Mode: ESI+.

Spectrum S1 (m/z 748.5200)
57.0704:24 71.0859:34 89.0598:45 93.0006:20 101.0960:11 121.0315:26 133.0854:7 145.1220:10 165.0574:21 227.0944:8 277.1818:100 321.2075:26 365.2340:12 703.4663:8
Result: Low-mass fragments fit 101.0960 C6H13O+, 89.0598 C4H9O2+, 71.0859 C5H11+, 57.0704 C4H9+. Elutes at 18.9 min.

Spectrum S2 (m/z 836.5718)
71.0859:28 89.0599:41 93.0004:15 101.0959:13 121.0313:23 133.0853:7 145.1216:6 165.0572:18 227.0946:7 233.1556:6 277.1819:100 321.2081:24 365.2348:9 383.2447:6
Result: Low-mass fragments fit 89.0599 C4H9O2+, 71.0859 C5H11+. Elutes at 18.6 min.

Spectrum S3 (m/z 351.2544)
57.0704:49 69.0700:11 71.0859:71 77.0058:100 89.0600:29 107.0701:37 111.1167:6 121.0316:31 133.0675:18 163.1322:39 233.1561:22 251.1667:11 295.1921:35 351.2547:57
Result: Ion formula probably C18H39O4S+. Confidence 0.58. Elutes at 18.5 min.
Peak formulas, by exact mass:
351.2547 = C18H39O4S+ (precursor)
295.1921 = C14H31O4S+ (loss of C4H8)
251.1667 = C12H27O3S+
233.1561 = C12H25O2S+
163.1322 = C8H19O3+
133.0675 = C6H13OS+
121.0316 = C4H9O2S+
111.1167 = C8H15+
107.0701 = C4H11O3+
77.0058 = C2H5OS+
71.0859 = C5H11+
69.0700 = C5H9+
57.0704 = C4H9+

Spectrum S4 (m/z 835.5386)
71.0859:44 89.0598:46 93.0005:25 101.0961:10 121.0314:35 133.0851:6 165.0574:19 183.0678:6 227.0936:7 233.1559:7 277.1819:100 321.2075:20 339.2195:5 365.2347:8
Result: Low-mass fragments fit 101.0961 C6H13O+, 89.0598 C4H9O2+, 71.0859 C5H11+. Elutes at 18.5 min.

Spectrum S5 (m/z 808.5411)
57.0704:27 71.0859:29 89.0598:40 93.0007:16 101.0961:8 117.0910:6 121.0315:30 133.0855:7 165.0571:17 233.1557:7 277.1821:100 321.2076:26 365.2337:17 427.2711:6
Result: Low-mass fragments fit 117.0910 C6H13O2+, 101.0961 C6H13O+, 89.0598 C4H9O2+, 71.0859 C5H11+, 57.0704 C4H9+. Elutes at 18.6 min.

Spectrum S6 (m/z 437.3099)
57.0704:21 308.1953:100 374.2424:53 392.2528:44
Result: Ion formula probably C23H41N4O4+. Confidence 0.54. Elutes at 18.9 min.
Peak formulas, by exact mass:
392.2528 = C21H34N3O4+ (loss of C2H7N)
374.2424 = C21H32N3O3+ (loss of C2H9NO)
308.1953 = C16H26N3O3+
57.0704 = C4H9+

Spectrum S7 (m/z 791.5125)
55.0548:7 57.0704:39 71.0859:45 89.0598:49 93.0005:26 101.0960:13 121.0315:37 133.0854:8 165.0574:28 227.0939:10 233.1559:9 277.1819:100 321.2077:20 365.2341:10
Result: Low-mass fragments fit 101.0960 C6H13O+, 89.0598 C4H9O2+, 71.0859 C5H11+, 57.0704 C4H9+, 55.0548 C4H7+. Elutes at 18.6 min.

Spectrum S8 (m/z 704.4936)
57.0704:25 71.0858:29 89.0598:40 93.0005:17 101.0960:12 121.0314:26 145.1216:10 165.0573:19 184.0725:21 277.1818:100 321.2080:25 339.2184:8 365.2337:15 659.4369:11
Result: Losses from the precursor: C2H7N to 659.4369. Low-mass fragments fit 101.0960 C6H13O+, 89.0598 C4H9O2+, 71.0858 C5H11+, 57.0704 C4H9+. Elutes at 19.0 min.

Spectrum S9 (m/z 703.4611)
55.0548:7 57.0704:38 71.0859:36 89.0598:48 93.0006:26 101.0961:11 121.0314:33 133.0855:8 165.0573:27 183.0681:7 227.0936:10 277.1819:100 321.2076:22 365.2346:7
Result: Low-mass fragments fit 101.0961 C6H13O+, 89.0598 C4H9O2+, 71.0859 C5H11+, 57.0704 C4H9+, 55.0548 C4H7+. Elutes at 18.9 min.

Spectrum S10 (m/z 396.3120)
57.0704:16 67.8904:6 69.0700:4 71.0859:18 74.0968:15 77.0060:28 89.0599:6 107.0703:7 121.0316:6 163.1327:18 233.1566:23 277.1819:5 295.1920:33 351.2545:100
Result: Losses from the precursor: C2H7N to 351.2545. Low-mass fragments fit 163.1327 C8H19O3+, 107.0703 C4H11O3+, 89.0599 C4H9O2+, 74.0968 C4H12N+, 71.0859 C5H11+, 57.0704 C4H9+. Elutes at 18.5 min.

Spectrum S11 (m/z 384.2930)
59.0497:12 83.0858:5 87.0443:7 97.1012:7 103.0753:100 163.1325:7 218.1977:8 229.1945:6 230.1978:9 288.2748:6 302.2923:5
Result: Likely formula C18H38O7 ([M+NH4]+, ion C18H42NO7+). Confidence 0.87. Elutes at 18.6 min.
Peak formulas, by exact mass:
163.1325 = C8H19O3+
103.0753 = C5H11O2+
97.1012 = C7H13+
87.0443 = C4H7O2+
83.0858 = C6H11+
59.0497 = C3H7O+
Chance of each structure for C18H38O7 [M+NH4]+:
CCCCOCCOCCOCOCOCCOCCOCCCC (in silico), p=21%
none of these, p=79%

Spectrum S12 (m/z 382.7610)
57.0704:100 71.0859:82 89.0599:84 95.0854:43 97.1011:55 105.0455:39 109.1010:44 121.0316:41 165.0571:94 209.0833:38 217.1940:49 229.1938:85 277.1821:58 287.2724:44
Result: Low-mass fragments fit 109.1010 C8H13+, 97.1011 C7H13+, 95.0854 C7H11+, 89.0599 C4H9O2+, 71.0859 C5H11+, 57.0704 C4H9+. Elutes at 18.8 min.

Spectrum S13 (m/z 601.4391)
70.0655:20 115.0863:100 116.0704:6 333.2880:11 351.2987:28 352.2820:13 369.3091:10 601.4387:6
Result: Low-mass fragments fit 116.0704 C5H10NO2+, 115.0863 C5H11N2O+, 70.0655 C4H8N+. Tentative formulas, best first: C32H61N2O8+, score 0.12. Elutes at 18.5 min.

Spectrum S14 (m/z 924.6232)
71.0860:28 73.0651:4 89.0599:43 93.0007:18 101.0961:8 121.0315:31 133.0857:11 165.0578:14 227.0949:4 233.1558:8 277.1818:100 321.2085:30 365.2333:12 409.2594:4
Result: Low-mass fragments fit 101.0961 C6H13O+, 89.0599 C4H9O2+, 71.0860 C5H11+. Elutes at 18.5 min.

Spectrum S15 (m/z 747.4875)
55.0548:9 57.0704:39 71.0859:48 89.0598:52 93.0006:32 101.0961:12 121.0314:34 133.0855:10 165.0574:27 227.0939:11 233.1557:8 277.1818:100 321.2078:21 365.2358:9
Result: Low-mass fragments fit 101.0961 C6H13O+, 89.0598 C4H9O2+, 71.0859 C5H11+, 57.0704 C4H9+, 55.0548 C4H7+. Elutes at 18.7 min.

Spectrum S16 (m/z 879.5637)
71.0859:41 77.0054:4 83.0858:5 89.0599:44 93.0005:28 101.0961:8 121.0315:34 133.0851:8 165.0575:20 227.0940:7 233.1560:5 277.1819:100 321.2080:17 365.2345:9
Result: Low-mass fragments fit 101.0961 C6H13O+, 89.0599 C4H9O2+, 83.0858 C6H11+, 71.0859 C5H11+. Elutes at 18.5 min.

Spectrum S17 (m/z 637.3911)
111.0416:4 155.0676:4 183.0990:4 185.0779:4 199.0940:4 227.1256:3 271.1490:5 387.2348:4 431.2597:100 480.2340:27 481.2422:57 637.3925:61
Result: Likely formula C30H62O10S ([M+Na]+, ion C30H62NaO10S+). This ion alone may not settle the call. Confidence 0.75. Elutes at 19.1 min.
Peak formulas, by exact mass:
637.3925 = C30H62NaO10S+ (precursor)
481.2422 = C20H42NaO9S+
431.2597 = C20H40NaO8+
387.2348 = C18H36NaO7+
199.0940 = C8H16NaO4+
183.0990 = C8H16NaO3+
155.0676 = C6H12NaO3+

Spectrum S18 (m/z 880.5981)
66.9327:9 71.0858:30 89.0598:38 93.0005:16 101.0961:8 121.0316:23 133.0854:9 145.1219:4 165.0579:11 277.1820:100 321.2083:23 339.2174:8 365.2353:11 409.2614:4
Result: Low-mass fragments fit 101.0961 C6H13O+, 89.0598 C4H9O2+, 71.0858 C5H11+. Elutes at 18.5 min.

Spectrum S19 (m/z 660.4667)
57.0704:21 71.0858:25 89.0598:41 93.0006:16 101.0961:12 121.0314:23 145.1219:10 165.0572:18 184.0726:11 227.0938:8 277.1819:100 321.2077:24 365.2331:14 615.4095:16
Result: Ion formula probably C32H70NO10S+. Confidence 0.51. Elutes at 19.1 min.
Peak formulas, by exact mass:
615.4095 = C30H63O10S+ (loss of C2H7N)
321.2077 = C16H33O4S+
277.1819 = C14H29O3S+
227.0938 = C8H19O5S+
184.0726 = C9H12O4+•
165.0572 = C6H13O3S+
145.1219 = C8H17O2+
121.0314 = C4H9O2S+
101.0961 = C6H13O+
93.0006 = C2H5O2S+
89.0598 = C4H9O2+
71.0858 = C5H11+
57.0704 = C4H9+
Chance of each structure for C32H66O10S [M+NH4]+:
CCCCCCCCCCS(=O)(=O)CCOCCOCCOCCOCCOCCOCCOCCOCCCCCC (in silico), p=7%
CCCCCCCCCCCCS(=O)(=O)OCCOCCOCCOCCOCCOCCOCCOCCCCCC (in silico), p=3%
none of these, p=90%

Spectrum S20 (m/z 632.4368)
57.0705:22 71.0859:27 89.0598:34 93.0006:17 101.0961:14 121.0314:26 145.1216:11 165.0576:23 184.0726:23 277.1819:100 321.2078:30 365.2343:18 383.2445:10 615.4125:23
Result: Likely formula C30H62O10S ([M+NH4]+, ion C30H66NO10S+). Confidence 0.80. Elutes at 19.1 min.
Peak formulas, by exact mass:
615.4125 = C30H63O10S+ (loss of NH3)
383.2445 = C18H39O6S+
321.2078 = C16H33O4S+
277.1819 = C14H29O3S+
184.0726 = C9H12O4+•
165.0576 = C6H13O3S+
145.1216 = C8H17O2+
121.0314 = C4H9O2S+
101.0961 = C6H13O+
93.0006 = C2H5O2S+
89.0598 = C4H9O2+
71.0859 = C5H11+
57.0705 = C4H9+
Chance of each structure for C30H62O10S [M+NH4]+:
CCCCCCCCCCS(=O)(=O)CCOCCOCCOCCOCCOCCOCCOCCOCCCC (in silico), p=8%
CCCCCCCCCCCCS(=O)(=O)OCCOCCOCCOCCOCCOCCOCCOCCCC (in silico), p=5%
CCCCCCCCS(=O)(=O)CCCCOCCOCCOCCOCCOCCOCCOCCOCCCC (in silico), p=3%
none of these, p=84%

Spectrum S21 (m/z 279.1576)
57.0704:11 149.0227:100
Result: Likely formula C16H22O4 ([M+H]+, ion C16H23O4+). Likely class: Benzene and substituted derivatives. Confidence 0.96. Elutes at 19.1 min.
Peak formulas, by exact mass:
149.0227 = C8H5O3+
57.0704 = C4H9+
Chance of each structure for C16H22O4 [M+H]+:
Dibutyl phthalate, CCCCOC(=O)c1ccccc1C(=O)OCCCC, p=30%
Diisobutyl phthalate, CC(C)COC(=O)c1ccccc1C(=O)OCC(C)C, p=7%
none of these, p=63%

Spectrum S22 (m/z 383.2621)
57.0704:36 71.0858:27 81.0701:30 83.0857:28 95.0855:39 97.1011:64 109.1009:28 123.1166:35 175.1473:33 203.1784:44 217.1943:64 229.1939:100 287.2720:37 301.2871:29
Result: Low-mass fragments fit 123.1166 C9H15+, 109.1009 C8H13+, 97.1011 C7H13+, 95.0855 C7H11+, 83.0857 C6H11+, 81.0701 C6H9+, 71.0858 C5H11+, 57.0704 C4H9+. Elutes at 18.8 min.

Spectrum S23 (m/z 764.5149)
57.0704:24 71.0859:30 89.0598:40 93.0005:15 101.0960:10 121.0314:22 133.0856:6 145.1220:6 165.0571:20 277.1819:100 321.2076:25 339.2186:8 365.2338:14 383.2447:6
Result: Ion formula probably C36H78NO13S+. Confidence 0.51. Elutes at 18.7 min.
Peak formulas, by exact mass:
383.2447 = C18H39O6S+
365.2338 = C18H37O5S+
339.2186 = C16H35O5S+
321.2076 = C16H33O4S+
277.1819 = C14H29O3S+
165.0571 = C6H13O3S+
145.1220 = C8H17O2+
133.0856 = C6H13O3+
121.0314 = C4H9O2S+
101.0960 = C6H13O+
93.0005 = C2H5O2S+
89.0598 = C4H9O2+
71.0859 = C5H11+
57.0704 = C4H9+

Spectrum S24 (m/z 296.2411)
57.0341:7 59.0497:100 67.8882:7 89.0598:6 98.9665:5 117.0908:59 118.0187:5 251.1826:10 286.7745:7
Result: Likely formula C14H30O5 ([M+NH4]+, ion C14H34NO5+). Confidence 0.70. Elutes at 18.8 min.
Peak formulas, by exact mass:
117.0908 = C6H13O2+
89.0598 = C4H9O2+
59.0497 = C3H7O+
57.0341 = C3H5O+
Chance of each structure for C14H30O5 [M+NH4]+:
CCOCC(C)OCC(C)OCC(C)OCC(C)O, p=27%
2-[2-[2-(2-ethoxypropoxy)propoxy]propoxy]propan-1-ol, CCOC(C)COC(C)COC(C)COC(C)CO, p=8%
CCOCCCOCCCOCCCOCCCO (in silico), p=3%
none of these, p=62%

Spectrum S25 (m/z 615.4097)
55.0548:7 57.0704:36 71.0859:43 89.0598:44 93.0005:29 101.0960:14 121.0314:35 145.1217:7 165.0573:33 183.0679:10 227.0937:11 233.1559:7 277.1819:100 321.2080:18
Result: Ion formula probably C30H63O10S+. This ion alone may not settle the call. Confidence 0.80. Elutes at 19.1 min.
Peak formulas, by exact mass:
321.2080 = C16H33O4S+
277.1819 = C14H29O3S+
233.1559 = C12H25O2S+
227.0937 = C8H19O5S+
183.0679 = C6H15O4S+
165.0573 = C6H13O3S+
145.1217 = C8H17O2+
121.0314 = C4H9O2S+
101.0960 = C6H13O+
93.0005 = C2H5O2S+
89.0598 = C4H9O2+
71.0859 = C5H11+
57.0704 = C4H9+
55.0548 = C4H7+

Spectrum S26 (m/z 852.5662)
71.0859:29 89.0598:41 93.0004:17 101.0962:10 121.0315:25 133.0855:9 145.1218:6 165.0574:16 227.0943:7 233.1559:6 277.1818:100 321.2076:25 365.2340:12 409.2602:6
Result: Low-mass fragments fit 101.0962 C6H13O+, 89.0598 C4H9O2+, 71.0859 C5H11+. Elutes at 18.5 min.

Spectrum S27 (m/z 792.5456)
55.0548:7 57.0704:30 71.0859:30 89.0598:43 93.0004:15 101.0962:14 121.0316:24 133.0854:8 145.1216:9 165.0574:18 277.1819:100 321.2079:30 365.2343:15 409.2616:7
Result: Low-mass fragments fit 101.0962 C6H13O+, 89.0598 C4H9O2+, 71.0859 C5H11+, 57.0704 C4H9+, 55.0548 C4H7+. Elutes at 18.7 min.

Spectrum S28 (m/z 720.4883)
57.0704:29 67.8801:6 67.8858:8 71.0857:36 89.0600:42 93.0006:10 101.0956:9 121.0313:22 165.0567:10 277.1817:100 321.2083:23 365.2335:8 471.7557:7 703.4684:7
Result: Ion formula probably C34H74NO12S+. Confidence 0.64. Elutes at 19.0 min.
Peak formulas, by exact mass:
703.4684 = C34H71O12S+ (loss of NH3)
321.2083 = C16H33O4S+
277.1817 = C14H29O3S+
121.0313 = C4H9O2S+
101.0956 = C6H13O+
93.0006 = C2H5O2S+
89.0600 = C4H9O2+
71.0857 = C5H11+
57.0704 = C4H9+
Chance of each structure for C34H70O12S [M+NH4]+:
CCCCCCCCCCS(=O)(=O)CCOCCOCCOCCOCCOCCOCCOCCOCCOCCOCCCC (in silico), p=6%
CCCCCCCCS(=O)(=O)CCCCOCCOCCOCCOCCOCCOCCOCCOCCOCCOCCCC (in silico), p=5%
CCCCCCCCCCCCS(=O)(=O)OCCOCCOCCOCCOCCOCCOCCOCCOCCOCCCC (in silico), p=4%
none of these, p=85%

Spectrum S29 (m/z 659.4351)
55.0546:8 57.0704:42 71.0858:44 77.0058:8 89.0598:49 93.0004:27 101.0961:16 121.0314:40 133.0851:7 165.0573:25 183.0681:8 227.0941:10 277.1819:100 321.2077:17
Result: Ion formula probably C32H67O11S+. Confidence 0.51. Elutes at 19.0 min.
Peak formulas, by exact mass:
321.2077 = C16H33O4S+
277.1819 = C14H29O3S+
227.0941 = C8H19O5S+
183.0681 = C6H15O4S+
165.0573 = C6H13O3S+
133.0851 = C6H13O3+
121.0314 = C4H9O2S+
101.0961 = C6H13O+
93.0004 = C2H5O2S+
89.0598 = C4H9O2+
77.0058 = C2H5OS+
71.0858 = C5H11+
57.0704 = C4H9+
55.0546 = C4H7+

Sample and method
Organism: Postechiella marina
Acquired on: Q Exactive Plus
Preparation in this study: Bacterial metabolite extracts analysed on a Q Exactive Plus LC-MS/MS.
Material: bacterial metabolite extract
Setting: Wadden Sea isolate
Study: microbeMASST submission MPI Bremen
